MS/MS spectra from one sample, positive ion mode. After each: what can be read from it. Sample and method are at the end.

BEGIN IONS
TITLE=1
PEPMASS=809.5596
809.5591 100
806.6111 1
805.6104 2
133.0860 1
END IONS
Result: Tentative composition C40H82NaO14+. Another ion of the same compound would help confirm this. Eluted at 7.0 min.

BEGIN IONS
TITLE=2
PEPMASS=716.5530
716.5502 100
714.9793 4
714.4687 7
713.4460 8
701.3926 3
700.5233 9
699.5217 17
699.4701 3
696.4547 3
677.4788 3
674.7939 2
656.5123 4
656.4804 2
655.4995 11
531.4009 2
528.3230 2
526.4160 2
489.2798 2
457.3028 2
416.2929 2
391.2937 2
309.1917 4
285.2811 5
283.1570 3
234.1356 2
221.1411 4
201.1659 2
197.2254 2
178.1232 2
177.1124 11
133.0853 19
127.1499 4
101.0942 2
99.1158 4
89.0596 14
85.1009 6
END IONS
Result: Ion C36H78NO12+, likely [M+NH4]+ of C36H74O12; structure open. Estimated probability 0.75. Eluted at 7.0 min.
Annotated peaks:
- 85.1009 C6H13+
- 89.0596 C4H9O2+
- 99.1158 C7H15+
- 133.0853 C6H13O3+
- 177.1124 C8H17O4+
- 178.1232 C11H16NO+
- 197.2254 C14H29+
- 221.1411 C13H19NO2+•
- 283.1570 C18H21NO2+•
- 309.1917 C17H27NO4+•
- 655.4995 C34H71O11+
- 699.5217 C36H75O12+
- 716.5502 precursor
Ranked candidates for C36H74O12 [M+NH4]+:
- CCCCCCCCCCCCCCOCCOCCOCCOCCOCCOCCOCCOCCOCCOCCOCCO 0.14
- other 0.86

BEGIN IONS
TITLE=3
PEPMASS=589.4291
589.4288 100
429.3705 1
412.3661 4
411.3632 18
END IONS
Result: Tentative composition C30H62NaO9+. Another ion of the same compound would help confirm this. Eluted at 7.1 min.

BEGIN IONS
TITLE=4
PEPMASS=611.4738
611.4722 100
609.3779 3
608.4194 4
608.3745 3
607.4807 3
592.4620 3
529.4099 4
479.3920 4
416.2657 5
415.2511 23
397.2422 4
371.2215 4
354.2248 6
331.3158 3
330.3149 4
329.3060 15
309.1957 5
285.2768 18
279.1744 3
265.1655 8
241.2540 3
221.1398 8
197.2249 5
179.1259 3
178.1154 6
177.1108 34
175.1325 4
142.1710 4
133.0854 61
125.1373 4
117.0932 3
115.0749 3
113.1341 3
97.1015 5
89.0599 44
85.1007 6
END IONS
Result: Tentatively CCCCCCCCCCCCCCOCCOCCOCCOCCOCCOCCOCCOCCOCCO or a related isomer (C32H66O10, [M+H]+). Likely class: Organooxygen compounds. Estimated probability 0.70. Eluted at 7.1 min.
Annotated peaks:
- 85.1007 C6H13+
- 89.0599 C4H9O2+
- 97.1015 C7H13+
- 115.0749 C6H11O2+
- 133.0854 C6H13O3+
- 175.1325 C9H19O3+
- 177.1108 C8H17O4+
- 279.1744 C20H23O+
- 397.2422 C18H37O9+
- 415.2511 C18H39O10+
- 479.3920 C26H55O7+
- 529.4099 C30H57O7+
- 611.4722 precursor
Ranked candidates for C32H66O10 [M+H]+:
- CCCCCCCCCCCCCCOCCOCCOCCOCCOCCOCCOCCOCCOCCO 0.70
- other 0.30

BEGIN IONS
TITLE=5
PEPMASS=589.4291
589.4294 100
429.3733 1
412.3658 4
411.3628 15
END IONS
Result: Tentative composition C30H62NaO9+. Another ion of the same compound would help confirm this. Eluted at 7.1 min.

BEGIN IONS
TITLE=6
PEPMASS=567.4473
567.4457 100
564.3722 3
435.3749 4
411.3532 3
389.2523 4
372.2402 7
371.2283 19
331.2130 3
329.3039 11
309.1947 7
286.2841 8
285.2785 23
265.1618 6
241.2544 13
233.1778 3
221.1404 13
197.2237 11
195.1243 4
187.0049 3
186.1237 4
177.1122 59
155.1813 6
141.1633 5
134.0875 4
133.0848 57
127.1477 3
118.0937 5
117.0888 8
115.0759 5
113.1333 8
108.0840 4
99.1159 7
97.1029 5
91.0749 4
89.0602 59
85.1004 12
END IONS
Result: Ion C30H63O9+, likely [M+H]+ of C30H62O9; structure open. This scan alone may not settle the call. Estimated probability 0.77. Eluted at 7.1 min.
Annotated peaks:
- 85.1004 C6H13+
- 89.0602 C4H9O2+
- 91.0749 C4H11O2+
- 99.1159 C7H15+
- 115.0759 C6H11O2+
- 127.1477 C9H19+
- 133.0848 C6H13O3+
- 141.1633 C10H21+
- 177.1122 C8H17O4+
- 285.2785 C18H37O2+
- 329.3039 C20H41O3+
- 371.2283 C16H35O9+
- 567.4457 precursor
Ranked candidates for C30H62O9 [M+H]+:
- CCCCCCCCCCCCCCOCCOCCOCCOCCOCCOCCOCCOCCO 0.32
- other 0.68

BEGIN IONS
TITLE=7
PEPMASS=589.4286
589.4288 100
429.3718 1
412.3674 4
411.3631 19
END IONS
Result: Tentative composition C30H62NaO9+. Another ion of the same compound would help confirm this. Eluted at 7.1 min.

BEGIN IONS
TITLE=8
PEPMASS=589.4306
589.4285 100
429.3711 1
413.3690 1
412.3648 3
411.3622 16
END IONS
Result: Tentative composition C30H62NaO9+. Another ion of the same compound would help confirm this. Eluted at 7.1 min.

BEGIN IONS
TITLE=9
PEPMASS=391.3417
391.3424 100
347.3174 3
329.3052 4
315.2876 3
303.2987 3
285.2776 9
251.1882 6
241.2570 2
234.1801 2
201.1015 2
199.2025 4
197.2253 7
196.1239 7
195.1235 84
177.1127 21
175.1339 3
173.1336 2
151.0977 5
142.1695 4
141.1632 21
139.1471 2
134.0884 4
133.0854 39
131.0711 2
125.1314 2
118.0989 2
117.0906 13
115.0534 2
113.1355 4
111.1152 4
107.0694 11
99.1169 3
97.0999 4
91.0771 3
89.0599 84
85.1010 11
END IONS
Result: Ion C22H47O5+, likely [M+H]+ of C22H46O5; structure open. Likely class: Organooxygen compounds. Estimated probability 0.98. Eluted at 7.1 min.
Annotated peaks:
- 85.1010 C6H13+
- 107.0694 C4H11O3+
- 117.0906 C6H13O2+
- 141.1632 C10H21+
- 197.2253 C14H29+
- 285.2776 C18H37O2+
- 329.3052 C20H41O3+
- 391.3424 precursor
Ranked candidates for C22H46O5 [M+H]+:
- 2-[2-[2-(2-tetradecoxyethoxy)ethoxy]ethoxy]ethanol, CCCCCCCCCCCCCCOCCOCCOCCOCCO 0.48
- other 0.52

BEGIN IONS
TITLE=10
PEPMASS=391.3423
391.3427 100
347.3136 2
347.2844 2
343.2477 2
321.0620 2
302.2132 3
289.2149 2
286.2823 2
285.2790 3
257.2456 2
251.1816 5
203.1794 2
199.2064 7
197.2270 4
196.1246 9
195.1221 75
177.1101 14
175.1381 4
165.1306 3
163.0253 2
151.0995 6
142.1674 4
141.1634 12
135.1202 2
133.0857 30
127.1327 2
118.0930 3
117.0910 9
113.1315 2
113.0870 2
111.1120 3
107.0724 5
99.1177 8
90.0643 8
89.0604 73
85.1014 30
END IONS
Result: Ion C22H47O5+, likely [M+H]+ of C22H46O5; structure open. Likely class: Organooxygen compounds. This scan alone may not settle the call. Estimated probability 0.87. Eluted at 7.2 min.
Annotated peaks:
- 85.1014 C6H13+
- 117.0910 C6H13O2+
- 141.1634 C10H21+
- 195.1221 C8H19O5+
- 197.2270 C14H29+
- 285.2790 C18H37O2+
- 391.3427 precursor
Ranked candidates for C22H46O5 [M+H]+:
- 2-[2-[2-(2-tetradecoxyethoxy)ethoxy]ethoxy]ethanol, CCCCCCCCCCCCCCOCCOCCOCCOCCO 0.17
- CCCCCCCCCCOCC(C)OCC(C)OCC(C)OCC(C)O 0.03
- other 0.80

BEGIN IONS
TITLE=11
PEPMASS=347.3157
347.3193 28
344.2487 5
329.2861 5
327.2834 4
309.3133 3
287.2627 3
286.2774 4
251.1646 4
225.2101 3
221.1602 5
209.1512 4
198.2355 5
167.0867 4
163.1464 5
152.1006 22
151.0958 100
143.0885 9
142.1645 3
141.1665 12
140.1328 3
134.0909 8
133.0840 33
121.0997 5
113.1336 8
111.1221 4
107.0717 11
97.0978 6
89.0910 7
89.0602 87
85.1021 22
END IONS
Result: Ion C20H43O4+, likely [M+H]+ of C20H42O4; structure open. This scan alone may not settle the call. Estimated probability 0.78. Eluted at 7.2 min.
Annotated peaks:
- 151.0958 C6H15O4+
Ranked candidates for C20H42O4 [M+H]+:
- 2-[2-(2-tetradecoxyethoxy)ethoxy]ethanol, CCCCCCCCCCCCCCOCCOCCOCCO 0.35
- 1-[2-[2-(2-hexoxyethoxy)ethoxy]ethoxy]octane, CCCCCCCCOCCOCCOCCOCCCCCC 0.03
- other 0.62

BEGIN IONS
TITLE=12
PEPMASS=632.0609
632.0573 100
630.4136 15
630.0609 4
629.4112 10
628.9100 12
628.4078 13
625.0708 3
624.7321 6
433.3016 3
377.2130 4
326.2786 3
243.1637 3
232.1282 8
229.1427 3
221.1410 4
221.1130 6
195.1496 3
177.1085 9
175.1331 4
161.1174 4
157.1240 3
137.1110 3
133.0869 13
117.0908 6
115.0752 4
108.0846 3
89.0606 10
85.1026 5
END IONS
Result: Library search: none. Formula: undetermined. Small ions: 161.1174 C8H17O3+, 117.0908 C6H13O2+, 115.0752 C6H11O2+. Eluted at 7.2 min.

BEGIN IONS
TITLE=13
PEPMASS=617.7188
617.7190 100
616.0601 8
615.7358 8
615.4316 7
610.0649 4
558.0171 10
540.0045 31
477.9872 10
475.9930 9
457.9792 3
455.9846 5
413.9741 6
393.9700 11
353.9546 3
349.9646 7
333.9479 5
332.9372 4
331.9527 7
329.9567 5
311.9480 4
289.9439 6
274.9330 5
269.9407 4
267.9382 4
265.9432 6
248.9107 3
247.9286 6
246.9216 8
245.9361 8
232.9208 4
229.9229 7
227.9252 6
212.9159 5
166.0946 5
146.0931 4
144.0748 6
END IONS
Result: Reads as inorganic or metal-containing ion. Estimated probability 0.80. Eluted at 7.2 min.

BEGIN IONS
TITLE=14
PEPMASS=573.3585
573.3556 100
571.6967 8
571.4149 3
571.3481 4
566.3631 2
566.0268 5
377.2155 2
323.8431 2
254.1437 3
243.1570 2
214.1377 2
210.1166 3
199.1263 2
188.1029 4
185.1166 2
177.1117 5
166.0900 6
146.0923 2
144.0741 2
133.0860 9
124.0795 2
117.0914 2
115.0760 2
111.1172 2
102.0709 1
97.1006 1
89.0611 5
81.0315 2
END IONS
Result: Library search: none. Formula: undetermined. Small ions: 146.0923 C5H12N3O2+, 133.0860 C6H13O3+, 117.0914 C6H13O2+, 111.1172 C8H15+, 97.1006 C7H13+. Possible markers: 133.0860 (polyethylene glycol unit). Eluted at 7.2 min.

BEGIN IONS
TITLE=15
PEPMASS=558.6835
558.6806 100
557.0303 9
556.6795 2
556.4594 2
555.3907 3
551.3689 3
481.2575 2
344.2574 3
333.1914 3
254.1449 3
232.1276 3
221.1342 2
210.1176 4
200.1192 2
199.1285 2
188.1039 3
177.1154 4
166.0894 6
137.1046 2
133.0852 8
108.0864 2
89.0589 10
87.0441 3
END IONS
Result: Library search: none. Formula: undetermined. Small ions: 89.0589 C4H9O2+, 87.0441 C4H7O2+. Possible markers: 89.0589 (polyethylene glycol unit). Eluted at 7.3 min.

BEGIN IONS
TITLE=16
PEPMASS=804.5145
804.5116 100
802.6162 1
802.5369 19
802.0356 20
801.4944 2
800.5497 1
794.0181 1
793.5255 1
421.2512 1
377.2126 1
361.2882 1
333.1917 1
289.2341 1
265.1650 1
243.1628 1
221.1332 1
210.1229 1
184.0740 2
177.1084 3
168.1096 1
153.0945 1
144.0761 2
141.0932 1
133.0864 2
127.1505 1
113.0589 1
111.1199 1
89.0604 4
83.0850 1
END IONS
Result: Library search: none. Formula: undetermined. Small ions: 144.0761 C5H10N3O2+, 133.0864 C6H13O3+. Eluted at 7.3 min.
